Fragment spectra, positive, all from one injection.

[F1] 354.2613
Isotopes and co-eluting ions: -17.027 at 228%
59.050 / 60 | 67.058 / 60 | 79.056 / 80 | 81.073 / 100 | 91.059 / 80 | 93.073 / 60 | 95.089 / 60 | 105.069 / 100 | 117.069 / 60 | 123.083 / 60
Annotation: Tentative composition C18H37NNaO4+. This ion alone may not settle the call. Elutes at 1.2 min.

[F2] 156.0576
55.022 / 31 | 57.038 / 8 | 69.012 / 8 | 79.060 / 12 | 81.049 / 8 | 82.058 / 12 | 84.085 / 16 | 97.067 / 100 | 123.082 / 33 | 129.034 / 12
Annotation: Mass differences fit C2H2O3 to 82.058. No confident formula. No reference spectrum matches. Elutes at 1.2 min.

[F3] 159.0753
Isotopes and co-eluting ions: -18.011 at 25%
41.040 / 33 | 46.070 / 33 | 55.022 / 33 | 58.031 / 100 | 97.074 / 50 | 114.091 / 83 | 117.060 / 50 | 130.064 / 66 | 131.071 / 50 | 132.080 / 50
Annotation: No confident formula. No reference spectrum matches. Elutes at 1.2 min.

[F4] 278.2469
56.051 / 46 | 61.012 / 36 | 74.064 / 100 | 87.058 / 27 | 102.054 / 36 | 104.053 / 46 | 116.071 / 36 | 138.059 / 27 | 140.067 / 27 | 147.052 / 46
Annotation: Tentative composition C18H32NO+. Much of the strong signal is not assigned to this ion. The spectrum may be mixed. Elutes at 1.2 min.

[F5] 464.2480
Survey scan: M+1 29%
86.098 / 65 <C5H12N+> | 120.084 / 100 | 149.025 / 26 <C8H5O3+> | 171.143 / 26 | 211.112 / 26 | 228.135 / 39 <C10H18N3O3+> | 234.124 / 26 | 237.126 / 52 <C12H17N2O3+> | 267.122 / 26 | 343.012 / 52
Annotation: Tentative composition C22H34N5O6+. The call may need more than this one scan. Elutes at 1.2 min.
Ranked candidates for C22H33N5O6 [M+H]+: NCC(=O)N1CCCC1C(=O)N1CCCC1C(=O)N1CCCC1C(=O)N1CCCC1C(=O)O (46%) | other (54%)

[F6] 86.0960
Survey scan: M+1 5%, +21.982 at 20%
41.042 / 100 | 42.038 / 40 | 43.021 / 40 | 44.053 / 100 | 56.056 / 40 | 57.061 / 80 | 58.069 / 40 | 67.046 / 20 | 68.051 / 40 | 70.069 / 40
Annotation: Tentative composition C5H12N+. Much of the strong signal is not assigned to this ion. Elutes at 1.2 min.

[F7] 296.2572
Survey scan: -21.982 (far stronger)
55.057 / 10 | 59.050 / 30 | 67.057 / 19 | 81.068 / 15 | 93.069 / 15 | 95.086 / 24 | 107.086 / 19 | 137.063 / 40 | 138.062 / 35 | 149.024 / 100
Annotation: Tentative composition C18H34NO2+. Much of the strong signal is not assigned to this ion. Elutes at 1.2 min.

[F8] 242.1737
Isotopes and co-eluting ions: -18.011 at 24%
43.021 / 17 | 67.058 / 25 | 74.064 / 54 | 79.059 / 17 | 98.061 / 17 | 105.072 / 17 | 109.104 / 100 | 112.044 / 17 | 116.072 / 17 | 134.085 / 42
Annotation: No confident formula. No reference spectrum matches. Elutes at 1.2 min.

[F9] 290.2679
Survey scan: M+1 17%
56.051 / 11 <C3H6N+> | 60.047 / 13 | 72.084 / 11 | 74.063 / 16 | 86.099 / 36 <C5H12N+> | 88.079 / 28 | 118.089 / 13 <C5H12NO2+> | 173.130 / 20 | 242.248 / 100 <C15H32NO+ (loss of CH4O2)> | 290.271 / 29 <C16H36NO3+ (precursor)>
Annotation: Tentative composition C16H36NO3+. Elutes at 1.2 min.

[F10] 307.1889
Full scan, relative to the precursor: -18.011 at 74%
57.035 / 28 <C3H5O+> | 67.057 / 24 | 74.061 / 9 | 85.065 / 33 <C5H9O+> | 91.058 / 12 | 95.051 / 35 <C6H7O+> | 113.061 / 100 <C6H9O2+> | 173.134 / 9 <C13H17+> | 242.250 / 70 | 290.274 / 23
Annotation: Tentative composition C18H27O4+. Elutes at 1.2 min.

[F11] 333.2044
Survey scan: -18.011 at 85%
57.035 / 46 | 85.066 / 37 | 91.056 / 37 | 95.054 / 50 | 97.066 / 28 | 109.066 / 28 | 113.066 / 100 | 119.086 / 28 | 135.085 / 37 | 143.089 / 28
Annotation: Tentative composition C20H29O4+. Much of the strong signal is not assigned to this ion. Elutes at 1.2 min.

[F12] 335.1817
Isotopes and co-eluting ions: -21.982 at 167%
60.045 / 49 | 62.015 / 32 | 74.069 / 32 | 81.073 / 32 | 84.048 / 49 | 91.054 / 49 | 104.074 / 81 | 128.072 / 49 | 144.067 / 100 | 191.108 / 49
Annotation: Fragments with one fitting formula: 144.067 C6H10NO3+, 60.045 C2H6NO+. No confident formula. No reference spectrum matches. Elutes at 1.2 min.

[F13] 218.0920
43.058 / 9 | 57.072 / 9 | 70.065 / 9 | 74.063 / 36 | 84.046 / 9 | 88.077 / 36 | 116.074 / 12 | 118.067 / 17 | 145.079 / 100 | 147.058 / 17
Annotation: Fragments with one fitting formula: 88.077 C4H10NO+, 84.046 C4H6NO+, 70.065 C4H8N+. No confident formula. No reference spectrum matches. The spectrum may be mixed. Elutes at 1.2 min.

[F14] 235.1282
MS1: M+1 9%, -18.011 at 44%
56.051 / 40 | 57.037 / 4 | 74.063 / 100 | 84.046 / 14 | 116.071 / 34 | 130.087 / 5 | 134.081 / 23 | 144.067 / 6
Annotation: C9H19N2O5+; most likely C9H18N2O5 as [M+H]+. No structure assigned. Elutes at 1.2 min.

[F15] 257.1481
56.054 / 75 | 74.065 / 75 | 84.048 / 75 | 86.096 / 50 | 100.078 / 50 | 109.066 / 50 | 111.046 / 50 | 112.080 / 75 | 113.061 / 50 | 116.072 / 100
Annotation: Composition C12H21N2O4+; not identified further. This ion alone may not settle the call. Much of the strong signal is not assigned to this ion. Elutes at 1.2 min.

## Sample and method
Sample origin: Haliotis discus hannai
Instrument: ABI Sciex 5600 TripleTOF
Material: hepatopancreas
Method: positive ion mode, HILIC
Acclimation: 30 °C for 62 days
Treatment: 31 °C acute heat for 3 hours
This injection: chromatography: HILIC; Acquity UPLC BEH Amide (100 x 2.1mm, 1.7µm); heat exposure: group H exposure to 31°C for 3hours
Dataset: Metabolomics Adaptation of Juvenile Pacific Abalone Haliotis discus hannai to Heat Stress
Accession: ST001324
